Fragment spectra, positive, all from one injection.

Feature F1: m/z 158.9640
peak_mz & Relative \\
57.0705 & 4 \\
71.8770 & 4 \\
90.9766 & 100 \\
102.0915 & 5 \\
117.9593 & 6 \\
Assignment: Likely inorganic or metal-containing ion. Retention time: 5.1 min.

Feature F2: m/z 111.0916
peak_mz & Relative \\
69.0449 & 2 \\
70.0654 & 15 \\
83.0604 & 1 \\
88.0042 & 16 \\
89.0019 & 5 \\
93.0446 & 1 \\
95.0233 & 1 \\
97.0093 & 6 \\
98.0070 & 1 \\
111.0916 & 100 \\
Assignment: Ion formula C6H11N2+; adduct and structure open. Retention time: 5.2 min.

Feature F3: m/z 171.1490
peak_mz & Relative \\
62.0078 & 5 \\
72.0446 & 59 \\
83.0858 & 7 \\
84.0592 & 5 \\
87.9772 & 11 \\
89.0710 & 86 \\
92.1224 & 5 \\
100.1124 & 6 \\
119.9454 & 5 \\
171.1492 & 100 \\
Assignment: Likely formula C9H18N2O ([M+H]+, ion C9H19N2O+). Retention time: 5.2 min.
Ranked candidates for C9H18N2O [M+H]+: 3-Cyclohexyl-1,1-dimethylurea, CN(C)C(=O)NC1CCCCC1 0.14 | other 0.86
Fragment ions: 72.0446 C3H6NO+ (C6H13N lost) | 83.0858 C6H11+ (C3H8N2O lost) | 89.0710 C3H9N2O+ (C6H10 lost) | 100.1124 C6H14N+ (C3H5NO lost) | 171.1492 C9H19N2O+ (precursor)

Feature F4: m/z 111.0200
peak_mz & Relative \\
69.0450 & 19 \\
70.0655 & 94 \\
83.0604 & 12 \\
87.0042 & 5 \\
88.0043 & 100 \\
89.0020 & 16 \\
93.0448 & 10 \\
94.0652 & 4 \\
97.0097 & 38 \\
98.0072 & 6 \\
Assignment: Formula: undetermined. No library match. Retention time: 5.2 min.

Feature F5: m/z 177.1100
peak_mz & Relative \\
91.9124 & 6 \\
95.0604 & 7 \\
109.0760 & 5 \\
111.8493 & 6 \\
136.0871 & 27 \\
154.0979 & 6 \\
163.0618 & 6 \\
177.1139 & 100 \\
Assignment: Formula: undetermined. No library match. Retention time: 5.4 min.

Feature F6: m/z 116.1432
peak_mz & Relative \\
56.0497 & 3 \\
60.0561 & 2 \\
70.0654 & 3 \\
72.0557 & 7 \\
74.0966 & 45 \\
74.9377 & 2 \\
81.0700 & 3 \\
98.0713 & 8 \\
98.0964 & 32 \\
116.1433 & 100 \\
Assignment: Likely formula C7H17N ([M+H]+, ion C7H18N+). Retention time: 5.4 min.

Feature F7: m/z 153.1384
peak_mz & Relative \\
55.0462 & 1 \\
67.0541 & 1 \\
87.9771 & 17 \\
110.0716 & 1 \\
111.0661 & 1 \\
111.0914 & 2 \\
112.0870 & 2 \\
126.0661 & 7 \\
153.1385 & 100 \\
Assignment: Tentative composition C9H17N2+. A better scan would help confirm this. Retention time: 5.4 min.

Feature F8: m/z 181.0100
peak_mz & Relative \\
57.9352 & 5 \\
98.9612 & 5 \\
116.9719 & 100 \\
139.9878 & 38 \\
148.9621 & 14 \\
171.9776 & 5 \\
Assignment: Likely inorganic or metal-containing ion. Retention time: 5.5 min.

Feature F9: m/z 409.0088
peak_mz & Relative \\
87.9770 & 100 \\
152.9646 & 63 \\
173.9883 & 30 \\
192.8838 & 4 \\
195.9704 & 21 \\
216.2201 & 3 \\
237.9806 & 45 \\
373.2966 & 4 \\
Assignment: Likely inorganic or metal-containing ion. Retention time: 5.5 min.

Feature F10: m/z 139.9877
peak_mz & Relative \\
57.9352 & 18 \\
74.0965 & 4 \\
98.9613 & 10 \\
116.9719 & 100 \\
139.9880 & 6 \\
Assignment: Probably not a sample metabolite as such: nickel adduct ion, NiC4H6N2+. Retention time: 5.5 min.

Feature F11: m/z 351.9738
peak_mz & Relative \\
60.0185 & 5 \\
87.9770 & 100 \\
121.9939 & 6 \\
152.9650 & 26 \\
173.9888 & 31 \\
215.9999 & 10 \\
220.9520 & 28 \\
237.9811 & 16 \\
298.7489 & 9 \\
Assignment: Likely inorganic or metal-containing ion. Retention time: 5.6 min.

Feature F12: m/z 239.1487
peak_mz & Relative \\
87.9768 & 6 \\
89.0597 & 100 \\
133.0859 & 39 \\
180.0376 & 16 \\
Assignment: [M+H]+ of C10H22O6; best candidate, uncertain: pentaethylene glycol, OCCOCCOCCOCCOCCO. Retention time: 5.7 min.
Ranked candidates for C10H22O6 [M+H]+: pentaethylene glycol, OCCOCCOCCOCCOCCO 0.65 | other 0.35
Fragment ions: 89.0597 C4H9O2+ | 133.0859 C6H13O3+

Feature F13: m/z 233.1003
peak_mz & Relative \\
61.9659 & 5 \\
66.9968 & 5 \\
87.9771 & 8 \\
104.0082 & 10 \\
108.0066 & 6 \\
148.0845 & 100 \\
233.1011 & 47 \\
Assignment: Tentative composition C9H14N4NaO2+. This ion alone may not settle the call. Retention time: 5.7 min.
Fragment ions: 148.0845 C6H11N3Na+ (C3H3NO2 lost) | 233.1011 C9H14N4NaO2+ (precursor)

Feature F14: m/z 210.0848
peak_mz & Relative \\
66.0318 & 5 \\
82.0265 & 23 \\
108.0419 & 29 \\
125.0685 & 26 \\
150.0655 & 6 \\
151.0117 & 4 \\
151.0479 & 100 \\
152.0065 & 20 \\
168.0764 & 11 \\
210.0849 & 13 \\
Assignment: Likely formula C7H13N3O3 ([M+Na]+, ion C7H13N3NaO3+). Retention time: 5.7 min.
Ranked candidates for C7H13N3O3 [M+Na]+: CC(=O)NC(=O)NC(C)NC(C)=O (in silico) 0.17 | other 0.83
Fragment ions: 66.0318 C2H5NNa+ | 82.0265 C2H5NNaO+ | 108.0419 C4H7NNaO+ | 125.0685 C4H10N2NaO+ (C3H3NO2 lost) | 150.0655 C7H8N3O+ (H5NaO2 lost) | 151.0479 C5H8N2NaO2+ (C2H5NO lost) | 152.0065 C3H3N3NaO3+ (C4H10 lost) | 168.0764 C7H10N3O2+ (H3NaO lost) | 210.0849 C7H13N3NaO3+ (precursor)

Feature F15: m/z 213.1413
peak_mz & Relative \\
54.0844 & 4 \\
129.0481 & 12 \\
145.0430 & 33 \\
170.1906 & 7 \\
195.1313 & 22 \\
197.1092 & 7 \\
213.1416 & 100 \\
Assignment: Neutral losses: H2O to 195.1313. Formula: undetermined. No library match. Retention time: 5.7 min.

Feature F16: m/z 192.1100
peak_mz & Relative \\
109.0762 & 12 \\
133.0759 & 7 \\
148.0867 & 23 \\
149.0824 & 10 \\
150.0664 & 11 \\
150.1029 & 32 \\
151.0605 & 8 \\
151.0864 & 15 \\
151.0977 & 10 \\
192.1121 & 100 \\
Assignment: Formula: undetermined. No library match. Retention time: 5.7 min.

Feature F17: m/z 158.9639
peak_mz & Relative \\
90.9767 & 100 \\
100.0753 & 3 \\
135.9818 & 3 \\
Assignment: Likely inorganic or metal-containing ion. Retention time: 5.7 min.

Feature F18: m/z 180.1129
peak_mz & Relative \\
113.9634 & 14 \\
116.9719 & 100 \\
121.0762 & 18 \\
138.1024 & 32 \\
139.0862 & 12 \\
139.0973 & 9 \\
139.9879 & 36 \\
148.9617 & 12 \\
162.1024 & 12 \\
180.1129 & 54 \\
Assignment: Tentative composition C9H14N3O+. A better scan would help confirm this. Retention time: 5.8 min.

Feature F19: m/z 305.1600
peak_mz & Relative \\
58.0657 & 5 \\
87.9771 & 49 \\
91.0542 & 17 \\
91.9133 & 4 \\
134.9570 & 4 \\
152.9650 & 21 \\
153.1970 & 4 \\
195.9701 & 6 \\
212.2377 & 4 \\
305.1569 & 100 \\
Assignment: Formula: undetermined. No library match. Retention time: 5.8 min.

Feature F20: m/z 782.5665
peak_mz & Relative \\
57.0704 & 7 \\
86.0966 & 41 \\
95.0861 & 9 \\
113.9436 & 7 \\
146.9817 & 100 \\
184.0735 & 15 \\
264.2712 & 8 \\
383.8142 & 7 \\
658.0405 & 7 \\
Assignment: Tentative composition C42H82NNaO8P+. Retention time: 5.8 min.
Fragment ions: 57.0704 C4H9+ | 86.0966 C5H12N+ | 95.0861 C7H11+ | 146.9817 C2H5NaO4P+

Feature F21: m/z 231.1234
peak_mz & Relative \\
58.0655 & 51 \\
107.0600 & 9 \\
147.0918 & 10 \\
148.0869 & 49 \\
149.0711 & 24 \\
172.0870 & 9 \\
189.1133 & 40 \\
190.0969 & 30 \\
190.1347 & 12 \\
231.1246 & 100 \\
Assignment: Tentative composition C12H15N4O+. Retention time: 5.8 min.
Fragment ions: 58.0655 C3H8N+ | 107.0600 C6H7N2+ | 147.0918 C9H11N2+ (C3H4N2O lost) | 148.0869 C8H10N3+ (C4H5NO lost) | 149.0711 C8H9N2O+ (C4H6N2 lost) | 172.0870 C10H10N3+ (C2H5NO lost) | 189.1133 C10H13N4+ (C2H2O lost) | 190.0969 C10H12N3O+ (C2H3N lost) | 231.1246 C12H15N4O+ (precursor)

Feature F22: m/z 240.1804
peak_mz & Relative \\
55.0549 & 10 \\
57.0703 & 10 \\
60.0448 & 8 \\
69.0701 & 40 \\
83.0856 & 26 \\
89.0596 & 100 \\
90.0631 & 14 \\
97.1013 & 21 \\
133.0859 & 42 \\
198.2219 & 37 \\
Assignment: Likely formula C10H22O5 ([M+NH4]+, ion C10H26NO5+). Retention time: 5.8 min.
Ranked candidates for C10H22O5 [M+NH4]+: 3,6,9,12-Tetraoxatetradecan-1-ol, CCOCCOCCOCCOCCO 0.37 | other 0.63
Fragment ions: 55.0549 C4H7+ | 57.0703 C4H9+ | 69.0701 C5H9+ | 83.0856 C6H11+ | 89.0596 C4H9O2+ | 97.1013 C7H13+

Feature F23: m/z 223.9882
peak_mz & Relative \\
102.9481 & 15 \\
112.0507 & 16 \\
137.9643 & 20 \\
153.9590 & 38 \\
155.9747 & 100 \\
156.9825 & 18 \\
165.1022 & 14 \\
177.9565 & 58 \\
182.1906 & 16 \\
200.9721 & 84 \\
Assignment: Likely inorganic or metal-containing ion. Retention time: 5.8 min.

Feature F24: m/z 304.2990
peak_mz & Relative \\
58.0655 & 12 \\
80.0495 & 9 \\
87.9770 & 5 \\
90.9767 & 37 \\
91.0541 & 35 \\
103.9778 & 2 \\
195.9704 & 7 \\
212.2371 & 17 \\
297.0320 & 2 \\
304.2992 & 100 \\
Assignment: Ion formula C21H38N+; adduct and structure open. Retention time: 5.8 min.
Fragment ions: 58.0655 C3H8N+ | 80.0495 C5H6N+ | 91.0541 C7H7+ | 212.2371 C14H30N+ (C7H8 lost) | 304.2992 C21H38N+ (precursor)

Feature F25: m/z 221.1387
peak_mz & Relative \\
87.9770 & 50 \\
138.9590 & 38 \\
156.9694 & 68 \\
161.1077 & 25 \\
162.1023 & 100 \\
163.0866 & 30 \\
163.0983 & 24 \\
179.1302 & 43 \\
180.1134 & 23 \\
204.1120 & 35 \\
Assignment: Neutral losses: NH3 to 204.1120. Formula: undetermined. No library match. Retention time: 5.8 min.

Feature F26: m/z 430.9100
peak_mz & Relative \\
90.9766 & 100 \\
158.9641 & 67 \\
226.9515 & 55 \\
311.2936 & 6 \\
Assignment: Likely inorganic or metal-containing ion. Retention time: 5.8 min.

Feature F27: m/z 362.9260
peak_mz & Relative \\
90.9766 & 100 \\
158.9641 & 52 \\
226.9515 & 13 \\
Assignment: Probably not a sample metabolite as such: salt cluster ion, C5H5O10Na6+. Retention time: 5.8 min.

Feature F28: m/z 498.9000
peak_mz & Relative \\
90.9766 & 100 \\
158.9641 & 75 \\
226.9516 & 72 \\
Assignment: Probably not a sample metabolite as such: salt cluster ion, C7H3O10F6Na6+. Retention time: 5.8 min.

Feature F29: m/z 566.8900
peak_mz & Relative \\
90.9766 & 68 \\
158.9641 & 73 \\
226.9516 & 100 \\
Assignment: Likely inorganic or metal-containing ion. Retention time: 5.8 min.

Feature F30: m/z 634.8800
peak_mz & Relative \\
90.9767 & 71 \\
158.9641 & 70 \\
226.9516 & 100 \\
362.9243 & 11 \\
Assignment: Likely inorganic or metal-containing ion. Retention time: 5.8 min.

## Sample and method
MS platform: Q Exactive
Study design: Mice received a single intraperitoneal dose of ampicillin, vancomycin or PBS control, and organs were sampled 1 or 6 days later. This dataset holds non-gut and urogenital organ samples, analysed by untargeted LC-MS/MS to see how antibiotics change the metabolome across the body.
Run type: blank
Title: ABX 3D Mouse Plates 22-28
